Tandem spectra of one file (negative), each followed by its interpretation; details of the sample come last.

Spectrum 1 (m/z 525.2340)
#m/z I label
59.0138 83 C2H3O2-
61.9883 84
71.0138 21 C3H3O2-
85.0295 30 C4H5O2-
113.0246 14 C5H5O3-
141.0195 23 C6H5O4-
261.1860 100 C17H25O2-
403.2123 12 C23H31O6- (loss of C3H6O5)
421.2226 17
463.2328 46
Interpretation: Tentative composition C26H37O11-. CE 27.5.

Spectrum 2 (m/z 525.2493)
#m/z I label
59.0137 51 C2H3O2-
109.0295 20 C6H5O2-
133.0295 17 C8H5O2-
137.0245 48 C7H5O3-
161.0246 17 C9H5O3-
179.0351 34 C9H7O4-
327.0874 59 C18H15O6- (loss of C12H22O2)
328.0945 20
396.1577 100 C23H24O6-•
397.1636 28
Interpretation: Tentative composition C30H37O8-. CE 27.5.

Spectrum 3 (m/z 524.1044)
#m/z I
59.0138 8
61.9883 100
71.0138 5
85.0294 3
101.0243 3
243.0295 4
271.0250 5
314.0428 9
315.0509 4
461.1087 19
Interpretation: Low-mass fragments fit 71.0138 C3H3O2-, 59.0138 C2H3O2-. No confident formula. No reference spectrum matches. CE 27.5.

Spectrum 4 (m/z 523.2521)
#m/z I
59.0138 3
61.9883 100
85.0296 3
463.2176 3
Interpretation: Tentative formulas, best first: C22H39N2O12- (86% of fragment height); C23H43N2O7S2- (92% of fragment height). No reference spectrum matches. CE 27.5.

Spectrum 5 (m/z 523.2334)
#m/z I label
136.0167 19 C7H4O3-•
151.0399 22 C8H7O3-
159.0450 21 C10H7O2-
161.0244 22 C9H5O3-
174.0320 25 C10H6O3-•
175.0401 36 C10H7O3-
203.0348 22 C11H7O4-
203.0714 18 C12H11O3-
454.1632 80 C25H26O8-•
523.2342 100 C30H35O8- precursor
Interpretation: Tentative composition C30H35O8-. CE 27.5.

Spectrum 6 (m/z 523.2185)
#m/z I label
59.0138 100 C2H3O2-
61.9883 30
71.0139 57 C3H3O2-
73.0295 62 C3H5O2-
83.0139 23 C4H3O2-
85.0296 21 C4H5O2-
89.0246 17 C3H5O3-
101.0245 56 C4H5O3-
113.0248 16 C5H5O3-
167.0351 23 C8H7O4-
Interpretation: Tentative composition C26H35O11-. CE 27.5.

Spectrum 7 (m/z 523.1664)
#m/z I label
59.0138 4
124.0166 23 C6H4O3-•
139.0401 100 C7H7O3-
161.0455 7 C6H9O5-
301.0927 28 C13H17O8-
Interpretation: Tentative composition C21H31O15-. Class: Organooxygen compounds. CE 27.5.

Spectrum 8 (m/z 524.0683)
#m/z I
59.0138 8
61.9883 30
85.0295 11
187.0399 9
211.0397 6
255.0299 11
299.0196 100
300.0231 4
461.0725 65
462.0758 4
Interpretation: Low-mass fragments fit 85.0295 C4H5O2-, 59.0138 C2H3O2-. No confident formula. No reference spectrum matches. CE 27.5.

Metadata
Organism listed for the study: Zanthoxylum armatum
Acquired on: Q Exactive
Dataset: Reference metabolome of Zanthoxylum armatum, several tissues, redundant spectra removed
